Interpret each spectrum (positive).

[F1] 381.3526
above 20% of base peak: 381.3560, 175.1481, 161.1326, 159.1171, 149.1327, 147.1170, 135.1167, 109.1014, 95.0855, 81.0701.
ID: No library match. Formula candidates: C28H45+ (100% of fragment height). If C28H45+: peaks explained: 175.1481 C13H19+, 161.1326 C12H17+, 159.1171 C12H15+, 149.1327 C11H17+, 147.1170 C11H15+, 135.1167 C10H15+, 109.1014 C8H13+, 95.0855 C7H11+, 81.0701 C6H9+. RT = 441 s

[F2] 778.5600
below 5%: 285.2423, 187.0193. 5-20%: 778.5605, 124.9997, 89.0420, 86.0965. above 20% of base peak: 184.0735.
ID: A weak lead: PC 33:1;O2, C41H80NO10P, [M+H]+. Estimated probability 0.56. RT = 442 s.
Annotated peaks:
  86.0965 C5H12N+
  124.9997 C2H6O4P+
  184.0735 C5H15NO4P+
  778.5605 precursor

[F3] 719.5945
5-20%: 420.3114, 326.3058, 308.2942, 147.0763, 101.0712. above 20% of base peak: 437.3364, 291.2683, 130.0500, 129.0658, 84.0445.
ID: Tentative composition C43H79N2O6+. Estimated probability 0.69. RT = 473 s.
Annotated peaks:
  84.0445 C4H6NO+
  101.0712 C4H9N2O+
  129.0658 C5H9N2O2+
  130.0500 C5H8NO3+
  147.0763 C5H11N2O3+
  291.2683 C20H35O+
  308.2942 C20H38NO+
  326.3058 C20H40NO2+
  420.3114 C25H42NO4+
  437.3364 C25H45N2O4+
Ranked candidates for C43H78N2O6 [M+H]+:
  CCCCCCCCC=CCCCCCCCC(=O)OC(CCCCCCCC=CCCCCCCCC)CC(=O)NC(CCC(N)=O)C(=O)O (in silico), p=0.11
  CCCCCCCCC=CCCCCCCCC(=O)OC(C=CCCCCCCCC)CCCCCCCCC(=O)NC(CCC(N)=O)C(=O)O (in silico), p=0.03
  CCCCCCC=CCCCCCCCC(=O)OC(CCCC=CCCCCCCCC)CCCCCCCC(=O)NC(CCC(N)=O)C(=O)O (in silico), p=0.03
  something else, p=0.83

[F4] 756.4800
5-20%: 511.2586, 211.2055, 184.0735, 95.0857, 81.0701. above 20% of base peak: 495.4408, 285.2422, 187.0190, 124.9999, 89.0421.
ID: Tentative composition C38H72NNaO10P+. This ion alone may not settle the call. Estimated probability 0.88. RT = 399 s.
Annotated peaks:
  81.0701 C6H9+
  95.0857 C7H11+
  211.2055 C14H27O+
  285.2422 C17H33O3+
  495.4408 C31H59O4+

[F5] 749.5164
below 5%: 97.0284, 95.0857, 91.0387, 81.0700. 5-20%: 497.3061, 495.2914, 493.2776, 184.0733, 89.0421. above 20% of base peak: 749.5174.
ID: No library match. Formula: undetermined. Small ions: 97.0284 C5H5O2+, 95.0857 C7H11+, 91.0387 C3H7O3+, 81.0700 C6H9+. RT = 404 s

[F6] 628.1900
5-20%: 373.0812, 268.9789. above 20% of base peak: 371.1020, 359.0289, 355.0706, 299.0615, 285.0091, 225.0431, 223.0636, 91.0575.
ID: Likely siloxane background ion. Estimated probability 0.95. RT = 406 s

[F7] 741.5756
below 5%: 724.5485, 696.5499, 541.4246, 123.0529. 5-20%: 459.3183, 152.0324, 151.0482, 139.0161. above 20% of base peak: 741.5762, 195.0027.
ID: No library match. Formula: undetermined. Precursor loses NH3 to 724.5485. RT = 472 s

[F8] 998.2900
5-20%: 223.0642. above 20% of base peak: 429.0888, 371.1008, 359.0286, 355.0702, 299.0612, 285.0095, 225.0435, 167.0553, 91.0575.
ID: Likely siloxane background ion. Estimated probability 0.95. RT = 458 s

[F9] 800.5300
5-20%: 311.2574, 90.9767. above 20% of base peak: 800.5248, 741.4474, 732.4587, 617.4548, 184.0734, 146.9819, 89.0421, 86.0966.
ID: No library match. Formula: undetermined. Small ions: 86.0966 C5H12N+. RT = 485 s

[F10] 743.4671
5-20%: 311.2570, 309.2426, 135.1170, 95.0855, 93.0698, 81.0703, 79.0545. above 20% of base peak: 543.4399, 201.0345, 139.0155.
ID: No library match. Formula: undetermined. Small ions: 135.1170 C10H15+, 95.0855 C7H11+, 93.0698 C7H9+, 81.0703 C6H9+, 79.0545 C6H7+. RT = 483 s

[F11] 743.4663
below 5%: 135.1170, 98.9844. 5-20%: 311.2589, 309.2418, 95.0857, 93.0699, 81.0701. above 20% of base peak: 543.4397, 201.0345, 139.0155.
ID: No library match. Formula: undetermined. Small ions: 95.0857 C7H11+, 93.0699 C7H9+, 81.0701 C6H9+. RT = 443 s

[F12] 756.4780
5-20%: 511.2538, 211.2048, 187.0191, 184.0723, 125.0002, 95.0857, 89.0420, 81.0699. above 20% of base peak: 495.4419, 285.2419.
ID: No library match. Formula: undetermined. Small ions: 95.0857 C7H11+, 81.0699 C6H9+. RT = 446 s

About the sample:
Mass spectrometer: Q-Exactive
Study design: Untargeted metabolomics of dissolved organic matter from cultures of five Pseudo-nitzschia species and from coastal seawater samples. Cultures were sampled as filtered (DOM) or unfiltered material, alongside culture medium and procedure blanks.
Run type: blank
Dataset: Pseudonitzschia Metabolomes
